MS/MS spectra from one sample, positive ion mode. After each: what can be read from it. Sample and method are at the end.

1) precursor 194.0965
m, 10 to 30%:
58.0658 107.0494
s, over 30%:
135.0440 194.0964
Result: Fragments with one fitting formula: 58.0658 C3H8N+. No formula scored well. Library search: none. It comes off at 4.9 min.

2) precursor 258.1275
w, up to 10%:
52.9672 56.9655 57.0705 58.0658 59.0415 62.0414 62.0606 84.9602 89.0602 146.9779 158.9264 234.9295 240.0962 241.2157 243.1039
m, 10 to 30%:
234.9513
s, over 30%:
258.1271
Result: Fragments with one fitting formula: 89.0602 C4H9O2+, 62.0606 C2H8NO+, 58.0658 C3H8N+, 57.0705 C4H9+. No formula scored well. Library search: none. It comes off at 5.8 min.

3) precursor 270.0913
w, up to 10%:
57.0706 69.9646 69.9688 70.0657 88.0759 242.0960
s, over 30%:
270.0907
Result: Losses from the precursor: CO to 242.0960. Fragments with one fitting formula: 88.0759 C4H10NO+, 70.0657 C4H8N+, 57.0706 C4H9+. Commonly read as 70.0657 (proline immonium), though other structures fit. No formula scored well. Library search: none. It comes off at 5.8 min.

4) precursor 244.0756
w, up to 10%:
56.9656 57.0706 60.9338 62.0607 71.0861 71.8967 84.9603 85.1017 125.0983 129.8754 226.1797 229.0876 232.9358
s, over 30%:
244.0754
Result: Fragments with one fitting formula: 85.1017 C6H13+, 71.0861 C5H11+, 62.0607 C2H8NO+, 57.0706 C4H9+. No formula scored well. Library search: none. It comes off at 5.9 min.

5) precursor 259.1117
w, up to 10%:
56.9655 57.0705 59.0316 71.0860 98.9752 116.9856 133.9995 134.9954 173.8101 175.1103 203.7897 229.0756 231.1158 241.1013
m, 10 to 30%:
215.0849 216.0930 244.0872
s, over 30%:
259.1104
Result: Fragments with one fitting formula: 71.0860 C5H11+, 57.0705 C4H9+. Ranked ion formulas (unconfirmed): C11H19N2O3S+, score 0.29. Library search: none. It comes off at 7.5 min.

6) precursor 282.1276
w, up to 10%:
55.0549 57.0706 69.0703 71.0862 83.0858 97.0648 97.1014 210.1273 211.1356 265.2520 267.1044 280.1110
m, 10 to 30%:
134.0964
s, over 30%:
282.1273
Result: Fragments with one fitting formula: 134.0964 C9H12N+, 83.0858 C6H11+, 69.0703 C5H9+, 57.0706 C4H9+. Ranked ion formulas (unconfirmed): C21H16N+, score 0.63; C13H20N3O2S+, score 0.37. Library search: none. It comes off at 8.2 min.

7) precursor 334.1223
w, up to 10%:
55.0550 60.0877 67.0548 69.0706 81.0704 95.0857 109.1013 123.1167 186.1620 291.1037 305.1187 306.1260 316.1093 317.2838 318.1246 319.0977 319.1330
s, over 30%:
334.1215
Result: Ranked ion formulas (unconfirmed): C16H20N3O3S+, score 0.74. The first would be C16H19N3O3S as [M+H]+. If C16H20N3O3S+: main product ions: 123.1167 C9H15+, 109.1013 C8H13+, 95.0857 C7H11+, 81.0704 C6H9+, 69.0706 C5H9+, 67.0548 C5H7+, 55.0550 C4H7+. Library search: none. It comes off at 8.3 min.

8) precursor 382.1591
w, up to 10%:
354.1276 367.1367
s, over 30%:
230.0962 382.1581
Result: Tentatively 6-(4-phenylphenyl)naphtho[2,1-f]quinoline, c1ccc(-c2ccc(-c3cc4c5cccnc5ccc4c4ccccc34)cc2)cc1 or a related isomer (C29H19N, [M+H]+). Confidence 0.50. It comes off at 8.4 min.
Annotated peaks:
  230.0962: C17H12N+ (loss of C12H8)
  382.1581: precursor
Candidates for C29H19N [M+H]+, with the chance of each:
  6-(4-phenylphenyl)naphtho[2,1-f]quinoline, c1ccc(-c2ccc(-c3cc4c5cccnc5ccc4c4ccccc34)cc2)cc1 (0.34)
  c1ccc2c(c1)-c1ccccc1C1c3cnc4ccccc4c3-c3ccccc3C21 (0.20)
  6-(3-phenylphenyl)naphtho[2,1-f]quinoline, c1ccc(-c2cccc(-c3cc4c5cccnc5ccc4c4ccccc34)c2)cc1 (0.17)
  other (0.29)

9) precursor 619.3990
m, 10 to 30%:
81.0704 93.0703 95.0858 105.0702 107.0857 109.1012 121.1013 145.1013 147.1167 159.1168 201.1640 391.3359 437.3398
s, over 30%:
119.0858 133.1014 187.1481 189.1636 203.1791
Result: Best ion formula, uncertain: C39H55O6+. Likely class: Prenol lipids. Confidence 0.83. It comes off at 8.9 min.
Annotated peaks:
  81.0704: C6H9+
  93.0703: C7H9+
  95.0858: C7H11+
  105.0702: C8H9+
  107.0857: C8H11+
  109.1012: C8H13+
  119.0858: C9H11+
  121.1013: C9H13+
  133.1014: C10H13+
  145.1013: C11H13+
  147.1167: C11H15+
  159.1168: C12H15+
  187.1481: C14H19+
  189.1636: C14H21+
  201.1640: C15H21+
  203.1791: C15H23+
  391.3359: C29H43+

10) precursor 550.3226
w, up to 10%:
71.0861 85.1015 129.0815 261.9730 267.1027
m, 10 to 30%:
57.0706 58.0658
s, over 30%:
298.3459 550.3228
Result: Fragments with one fitting formula: 85.1015 C6H13+, 71.0861 C5H11+, 58.0658 C3H8N+, 57.0706 C4H9+. No formula scored well. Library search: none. It comes off at 9.0 min.

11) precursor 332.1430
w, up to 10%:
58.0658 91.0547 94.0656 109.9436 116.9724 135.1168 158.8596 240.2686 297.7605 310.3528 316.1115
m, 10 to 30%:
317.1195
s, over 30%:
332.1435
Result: Ranked ion formulas (unconfirmed): C17H22N3O2S+, score 0.75; C11H23N3NaO7+, score 0.19. The first would be C17H21N3O2S as [M+H]+. If C17H22N3O2S+: main product ions: 316.1115 C16H18N3O2S+, 135.1168 C10H15+, 94.0656 C6H8N+, 91.0547 C7H7+, 58.0658 C3H8N+. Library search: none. It comes off at 9.1 min.

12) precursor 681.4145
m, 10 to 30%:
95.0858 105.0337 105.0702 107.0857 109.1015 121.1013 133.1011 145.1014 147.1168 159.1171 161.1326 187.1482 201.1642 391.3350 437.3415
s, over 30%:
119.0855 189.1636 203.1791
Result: Best ion formula, uncertain: C44H57O6+. Likely class: Prenol lipids. Confidence 0.59. It comes off at 9.4 min.
Annotated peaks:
  95.0858: C7H11+
  105.0337: C7H5O+
  105.0702: C8H9+
  107.0857: C8H11+
  109.1015: C8H13+
  119.0855: C9H11+
  121.1013: C9H13+
  133.1011: C10H13+
  145.1014: C11H13+
  147.1168: C11H15+
  159.1171: C12H15+
  161.1326: C12H17+
  187.1482: C14H19+
  189.1636: C14H21+
  201.1642: C15H21+
  203.1791: C15H23+
  391.3350: C29H43+
  437.3415: C30H45O2+
Candidates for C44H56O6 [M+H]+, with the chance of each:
  CC1(C)CCC2(C(=O)O)CCC3(C)C(=CCC4C5(C)CC(OC(=O)c6ccccc6)C(OC(=O)c6ccccc6)C(C)(C)C5CCC43C)C2C1 (0.14)
  CC1(C)CCC2(C(=O)O)CCC3(C)C(=CCC4C5(C)CCC(OC(=O)c6ccccc6)C(C)(COC(=O)c6ccccc6)C5CCC43C)C2C1 (0.05)
  other (0.81)

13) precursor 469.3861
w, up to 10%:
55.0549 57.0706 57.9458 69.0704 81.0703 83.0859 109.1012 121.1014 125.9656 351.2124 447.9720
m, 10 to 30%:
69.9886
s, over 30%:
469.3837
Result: Fragments with one fitting formula: 121.1014 C9H13+, 109.1012 C8H13+, 83.0859 C6H11+, 81.0703 C6H9+, 69.0704 C5H9+, 57.0706 C4H9+, 55.0549 C4H7+. No formula scored well. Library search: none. It comes off at 9.4 min.

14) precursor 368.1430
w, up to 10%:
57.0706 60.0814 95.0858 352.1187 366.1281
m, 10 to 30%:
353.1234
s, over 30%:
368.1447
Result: Fragments with one fitting formula: 60.0814 C3H10N+, 57.0706 C4H9+. No formula scored well. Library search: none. It comes off at 9.4 min.

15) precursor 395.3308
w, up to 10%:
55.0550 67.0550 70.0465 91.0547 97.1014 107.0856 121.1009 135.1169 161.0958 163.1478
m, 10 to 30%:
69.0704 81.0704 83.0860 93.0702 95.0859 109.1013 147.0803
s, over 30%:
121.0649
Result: Ion C28H43O+, likely [M+H]+ of C28H42O; structure open. Confidence 0.74. It comes off at 9.6 min.
Annotated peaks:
  55.0550: C4H7+
  67.0550: C5H7+
  69.0704: C5H9+
  81.0704: C6H9+
  83.0860: C6H11+
  91.0547: C7H7+
  93.0702: C7H9+
  95.0859: C7H11+
  97.1014: C7H13+
  107.0856: C8H11+
  109.1013: C8H13+
  121.0649: C8H9O+
  121.1009: C9H13+
  135.1169: C10H15+
  147.0803: C10H11O+
  161.0958: C11H13O+
  163.1478: C12H19+
Candidates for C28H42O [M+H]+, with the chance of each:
  24-methylenecholesta-1,4-dien-3-one, C=C(CCC(C)C1CCC2C3CCC4=CC(=O)C=CC4(C)C3CCC12C)C(C)C (0.18)
  other (0.82)

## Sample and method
Acquired on: Q Exactive Plus
Sample metadata: material: backyard soil; extract: methanol/dichloromethane/ethyl acetate/acetonitrile 1:1:1:1; setting: city; method: C18 reverse phase, positive mode, Q Exactive Plus; state: NJ
Title: Universtiy of Oklahoma USA soils 2019
Accession: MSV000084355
